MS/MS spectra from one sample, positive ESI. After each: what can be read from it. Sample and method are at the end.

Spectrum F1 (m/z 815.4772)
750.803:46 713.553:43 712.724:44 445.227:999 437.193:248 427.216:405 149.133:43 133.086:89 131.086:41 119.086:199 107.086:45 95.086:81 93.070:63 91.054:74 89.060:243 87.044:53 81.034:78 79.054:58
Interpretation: Small ions: 119.086 C9H11+, 95.086 C7H11+, 93.070 C7H9+, 91.054 C7H7+, 89.060 C4H9O2+, 87.044 C4H7O2+, 81.034 C5H5O+, 79.054 C6H7+. Often a marker: 89.060 (polyethylene glycol unit); isomers are possible. Elutes at 329 s.

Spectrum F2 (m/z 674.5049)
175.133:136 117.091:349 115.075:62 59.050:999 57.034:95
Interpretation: [M+NH4]+ of C33H68O12, probably PPG (11), CC(O)COC(C)COC(C)COC(C)COC(C)COC(C)COC(C)COC(C)COC(C)COC(C)COC(C)CO. Likely class: Organooxygen compounds. Estimated probability 0.85. Elutes at 331 s.
Structure candidates for C33H68O12 [M+NH4]+, most likely first: PPG (11), CC(O)COC(C)COC(C)COC(C)COC(C)COC(C)COC(C)COC(C)COC(C)COC(C)COC(C)CO (85%); not listed (15%)
Annotated peaks: 57.034 C3H5O+; 59.050 C3H7O+; 115.075 C6H11O2+; 117.091 C6H13O2+; 175.133 C9H19O3+

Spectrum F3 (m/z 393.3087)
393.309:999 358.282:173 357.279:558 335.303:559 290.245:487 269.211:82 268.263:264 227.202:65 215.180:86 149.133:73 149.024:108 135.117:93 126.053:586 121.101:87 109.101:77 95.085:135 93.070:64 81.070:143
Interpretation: Likely Myristamidopropyl betaine, CCCCCCCCCCCCCC(=O)NCCC[N+](C)(C)CC(=O)[O-] or a close isomer (C21H42N2O3, [M+Na]+). This ion alone may not settle the call. Estimated probability 0.72. Elutes at 341 s.
Annotated peaks: 81.070 C6H9+; 93.070 C7H9+; 95.085 C7H11+; 109.101 C8H13+; 121.101 C9H13+; 126.053 C4H9NNaO2+; 135.117 C10H15+; 149.133 C11H17+; 215.180 C16H23+ (C5H19N2NaO3 lost); 227.202 C14H27O2+ (C7H15N2NaO lost); 268.263 C17H34NO+ (C4H8NNaO2 lost); 269.211 C16H29O3+ (C5H13N2Na lost); 290.245 C17H33NNaO+ (C4H9NO2 lost); 335.303 C19H40N2NaO+ (C2H2O2 lost); 393.309 C21H42N2NaO3+ precursor

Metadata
Organism or sample type: Homo sapiens
Mass spectrometer: Q Exactive
Study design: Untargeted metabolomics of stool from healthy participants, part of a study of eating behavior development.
Sample: material: stool; method: C18 RP-UHPLC, Q Exactive, positive mode; extract: ethanol-water (9:1); clinical group: healthy
Data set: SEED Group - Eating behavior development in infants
